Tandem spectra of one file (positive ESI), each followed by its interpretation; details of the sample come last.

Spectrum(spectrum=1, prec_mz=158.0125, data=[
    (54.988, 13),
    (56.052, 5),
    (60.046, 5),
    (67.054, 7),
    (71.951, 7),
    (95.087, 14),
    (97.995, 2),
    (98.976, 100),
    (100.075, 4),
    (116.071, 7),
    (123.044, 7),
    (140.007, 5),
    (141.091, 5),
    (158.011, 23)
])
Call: Likely inorganic or metal-containing ion. Confidence 0.80. Retention 533 s.

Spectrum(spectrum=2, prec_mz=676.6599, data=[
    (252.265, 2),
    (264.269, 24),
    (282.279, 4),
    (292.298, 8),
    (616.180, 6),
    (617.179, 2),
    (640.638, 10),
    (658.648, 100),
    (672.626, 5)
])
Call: Tentatively the lipid Cer 44:2;O2 (C44H85NO3, [M+H]+). Confidence 0.58. Retention 534 s.
Peak formulas, by exact mass: 264.269 C18H34N+; 292.298 C20H38N+; 640.638 C44H82NO+; 658.648 C44H84NO2+

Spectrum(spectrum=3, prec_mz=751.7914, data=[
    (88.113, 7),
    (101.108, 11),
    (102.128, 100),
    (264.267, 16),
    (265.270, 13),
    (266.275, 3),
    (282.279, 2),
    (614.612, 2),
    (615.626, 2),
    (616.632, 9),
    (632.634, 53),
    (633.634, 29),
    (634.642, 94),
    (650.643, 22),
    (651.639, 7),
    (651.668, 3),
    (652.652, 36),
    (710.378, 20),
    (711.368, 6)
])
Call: Low-mass fragments fit 102.128 C6H16N+, 101.108 C5H13N2+. Retention 535 s.

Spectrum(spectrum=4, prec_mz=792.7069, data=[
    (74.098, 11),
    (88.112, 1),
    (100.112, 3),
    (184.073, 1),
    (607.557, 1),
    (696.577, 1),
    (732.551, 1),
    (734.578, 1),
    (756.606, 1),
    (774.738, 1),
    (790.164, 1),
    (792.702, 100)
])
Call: Tentative composition C49H94NO6+. This scan alone may not settle the call. Retention 549 s.

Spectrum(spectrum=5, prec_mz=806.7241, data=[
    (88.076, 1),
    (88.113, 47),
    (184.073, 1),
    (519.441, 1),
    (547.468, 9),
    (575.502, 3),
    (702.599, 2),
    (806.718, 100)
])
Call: Composition C50H96NO6+; not identified further. This scan alone may not settle the call. Retention 550 s.

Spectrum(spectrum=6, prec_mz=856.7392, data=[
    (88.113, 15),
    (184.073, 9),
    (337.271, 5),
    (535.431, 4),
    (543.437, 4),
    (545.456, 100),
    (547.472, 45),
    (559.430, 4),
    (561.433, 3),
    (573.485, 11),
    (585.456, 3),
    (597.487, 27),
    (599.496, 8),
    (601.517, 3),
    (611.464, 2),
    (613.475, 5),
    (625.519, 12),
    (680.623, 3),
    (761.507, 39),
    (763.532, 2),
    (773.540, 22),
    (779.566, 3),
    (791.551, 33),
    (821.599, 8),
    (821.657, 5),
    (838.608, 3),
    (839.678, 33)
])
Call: Tentative composition C54H98NO6+. Confidence 0.60. Retention 550 s.
Peak formulas, by exact mass: 545.456 C35H61O4+; 547.472 C35H63O4+; 573.485 C37H65O4+; 597.487 C39H65O4+; 625.519 C41H69O4+

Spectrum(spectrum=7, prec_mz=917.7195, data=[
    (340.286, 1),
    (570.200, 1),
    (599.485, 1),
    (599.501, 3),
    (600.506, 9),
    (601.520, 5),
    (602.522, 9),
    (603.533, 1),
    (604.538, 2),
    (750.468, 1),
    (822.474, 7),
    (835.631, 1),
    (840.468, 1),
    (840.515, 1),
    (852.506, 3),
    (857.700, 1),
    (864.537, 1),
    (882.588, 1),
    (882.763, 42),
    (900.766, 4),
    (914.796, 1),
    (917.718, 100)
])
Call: Composition C57H98NaO7+; not identified further. Another ion of the same compound would help confirm this. Retention 550 s.

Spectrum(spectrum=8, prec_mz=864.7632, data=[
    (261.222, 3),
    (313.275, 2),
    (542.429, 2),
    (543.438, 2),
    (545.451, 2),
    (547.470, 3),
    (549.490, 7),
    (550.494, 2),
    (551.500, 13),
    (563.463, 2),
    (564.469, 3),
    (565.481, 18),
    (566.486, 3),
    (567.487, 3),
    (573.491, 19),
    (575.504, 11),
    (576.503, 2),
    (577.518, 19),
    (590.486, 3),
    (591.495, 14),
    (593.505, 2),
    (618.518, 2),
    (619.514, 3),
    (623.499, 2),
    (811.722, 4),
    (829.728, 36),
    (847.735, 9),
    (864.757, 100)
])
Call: Precursor loses NH3 to 847.735, H2O + NH3 to 829.728. Retention 553 s.

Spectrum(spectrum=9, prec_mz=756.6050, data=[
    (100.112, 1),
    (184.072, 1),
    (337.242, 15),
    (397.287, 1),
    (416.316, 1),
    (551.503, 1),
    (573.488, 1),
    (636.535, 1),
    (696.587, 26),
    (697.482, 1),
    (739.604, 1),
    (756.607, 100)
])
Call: Precursor loses C2H4O2 to 696.587. Tentative formulas, best first: C47H83NO4P+ 0.11. Retention 555 s.

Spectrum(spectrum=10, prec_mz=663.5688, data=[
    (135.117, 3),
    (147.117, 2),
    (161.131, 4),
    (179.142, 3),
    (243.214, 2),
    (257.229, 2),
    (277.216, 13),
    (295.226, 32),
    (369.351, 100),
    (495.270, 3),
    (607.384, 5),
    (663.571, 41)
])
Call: Likely formula C45H74O3 ([M+H]+, ion C45H75O3+). Class: Steroids and steroid derivatives. Confidence 1.00. Retention 564 s.
Peak formulas, by exact mass: 277.216 C18H29O2+; 295.226 C18H31O3+; 369.351 C27H45+; 663.571 C45H75O3+ (precursor)
Possible structures for C45H74O3 [M+H]+ (probability): CCCCCc1oc(CCCCCCC(=O)OC2CCC3(C)C(=CCC4C3CCC3(C)C(C(C)CCCC(C)C)CCC43)C2)c(C)c1C 0.14; none of these 0.86

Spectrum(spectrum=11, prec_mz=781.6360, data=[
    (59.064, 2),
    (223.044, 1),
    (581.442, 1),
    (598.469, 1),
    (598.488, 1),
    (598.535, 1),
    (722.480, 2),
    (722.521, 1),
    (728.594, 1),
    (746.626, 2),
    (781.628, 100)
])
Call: Tentative composition C48H86NaO6+. Another ion of the same compound would help confirm this. Retention 564 s.

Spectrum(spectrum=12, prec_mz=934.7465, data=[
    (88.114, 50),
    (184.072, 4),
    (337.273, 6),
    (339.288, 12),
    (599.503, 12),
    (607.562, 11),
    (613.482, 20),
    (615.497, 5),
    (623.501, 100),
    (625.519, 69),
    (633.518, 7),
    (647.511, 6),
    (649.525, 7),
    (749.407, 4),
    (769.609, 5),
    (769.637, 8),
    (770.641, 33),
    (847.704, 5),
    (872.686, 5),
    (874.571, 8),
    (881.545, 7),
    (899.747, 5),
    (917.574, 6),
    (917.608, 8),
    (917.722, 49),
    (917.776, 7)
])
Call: Likely formula C59H96O7 ([M+NH4]+, ion C59H100NO7+). Class: Glycerolipids. Confidence 0.85. Retention 571 s.
Peak formulas, by exact mass: 337.273 C21H37O3+; 339.288 C21H39O3+; 599.503 C39H67O4+; 613.482 C39H65O5+; 615.497 C39H67O5+; 623.501 C41H67O4+; 625.519 C41H69O4+; 917.722 C59H97O7+

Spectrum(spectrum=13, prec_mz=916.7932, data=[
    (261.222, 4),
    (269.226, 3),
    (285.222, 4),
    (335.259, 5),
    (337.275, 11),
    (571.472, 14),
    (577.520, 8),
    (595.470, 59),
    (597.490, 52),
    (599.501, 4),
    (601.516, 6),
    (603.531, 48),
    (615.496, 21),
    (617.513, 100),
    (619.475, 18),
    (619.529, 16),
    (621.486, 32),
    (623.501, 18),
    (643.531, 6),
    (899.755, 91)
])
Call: Likely formula C57H102O7 ([M+NH4]+, ion C57H106NO7+). Retention 575 s.

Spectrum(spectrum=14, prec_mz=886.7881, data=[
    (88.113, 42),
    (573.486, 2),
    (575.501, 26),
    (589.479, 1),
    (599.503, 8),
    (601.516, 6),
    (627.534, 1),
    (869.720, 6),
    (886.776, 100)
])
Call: Composition C56H104NO6+; not identified further. Retention 578 s.

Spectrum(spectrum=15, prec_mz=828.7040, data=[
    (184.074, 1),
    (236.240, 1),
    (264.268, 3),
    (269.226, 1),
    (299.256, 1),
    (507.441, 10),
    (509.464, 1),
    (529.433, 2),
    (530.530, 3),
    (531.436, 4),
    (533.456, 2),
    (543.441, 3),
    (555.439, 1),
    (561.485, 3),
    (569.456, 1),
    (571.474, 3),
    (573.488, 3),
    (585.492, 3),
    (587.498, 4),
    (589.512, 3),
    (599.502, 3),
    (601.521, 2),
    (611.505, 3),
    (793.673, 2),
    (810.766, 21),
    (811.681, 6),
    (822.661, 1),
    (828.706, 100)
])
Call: Tentative composition C52H94NO6+. Confidence 0.87. Retention 580 s.
Peak formulas, by exact mass: 264.268 C18H34N+; 269.226 C20H29+; 507.441 C32H59O4+; 530.530 C36H68NO+; 533.456 C34H61O4+; 543.441 C35H59O4+; 555.439 C36H59O4+; 561.485 C36H65O4+; 569.456 C37H61O4+; 571.474 C37H63O4+; 573.488 C37H65O4+; 599.502 C39H67O4+; 601.521 C39H69O4+; 611.505 C40H67O4+; 793.673 C52H89O5+; 811.681 C52H91O6+; 828.706 C52H94NO6+ (precursor)

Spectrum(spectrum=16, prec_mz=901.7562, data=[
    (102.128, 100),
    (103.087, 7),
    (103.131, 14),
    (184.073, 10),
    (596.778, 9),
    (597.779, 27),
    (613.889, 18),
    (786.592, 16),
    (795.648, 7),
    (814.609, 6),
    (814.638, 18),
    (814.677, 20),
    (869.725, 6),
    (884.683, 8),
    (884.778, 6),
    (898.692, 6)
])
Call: Low-mass fragments fit 103.087 C4H11N2O+, 102.128 C6H16N+. Retention 581 s.

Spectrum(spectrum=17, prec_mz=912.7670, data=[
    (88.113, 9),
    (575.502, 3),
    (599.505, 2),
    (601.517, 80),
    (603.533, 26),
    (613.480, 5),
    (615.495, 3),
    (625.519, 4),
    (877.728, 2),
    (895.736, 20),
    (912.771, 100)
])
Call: Tentative composition C57H102NO7+. Retention 587 s.
Peak formulas, by exact mass: 601.517 C39H69O4+; 603.533 C39H71O4+; 613.480 C39H65O5+; 625.519 C41H69O4+; 895.736 C57H99O7+; 912.771 C57H102NO7+ (precursor)

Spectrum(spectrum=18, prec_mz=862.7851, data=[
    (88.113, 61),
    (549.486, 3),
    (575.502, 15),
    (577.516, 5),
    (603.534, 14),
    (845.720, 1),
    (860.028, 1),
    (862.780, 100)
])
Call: Composition C54H104NO6+; not identified further. Retention 588 s.

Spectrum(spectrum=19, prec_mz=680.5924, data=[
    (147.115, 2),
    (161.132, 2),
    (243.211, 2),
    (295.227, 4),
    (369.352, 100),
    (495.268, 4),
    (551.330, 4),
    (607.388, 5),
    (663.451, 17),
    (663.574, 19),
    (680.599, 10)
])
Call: Tentatively CCCc1oc(CCCCCCCCC(=O)OC2CCC3(C)C(=CCC4C3CCC3(C)C(C(C)CCCC(C)C)CCC43)C2)c(C)c1C or a related isomer (C45H74O3, [M+NH4]+). Class: Steroids and steroid derivatives. Confidence 0.52. Retention 597 s.
Peak formulas, by exact mass: 295.227 C18H31O3+; 369.352 C27H45+; 663.574 C45H75O3+; 680.599 C45H78NO3+ (precursor)

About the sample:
Organism or sample type: Homo sapiens
Clinical group: Sudden Infant Death Syndrome
Method: positive mode
Material: postmortem serum
Dataset: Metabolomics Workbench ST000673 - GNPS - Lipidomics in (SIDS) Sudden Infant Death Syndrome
Keywords: Metabolomics Workbench, ST000673, MS analysis
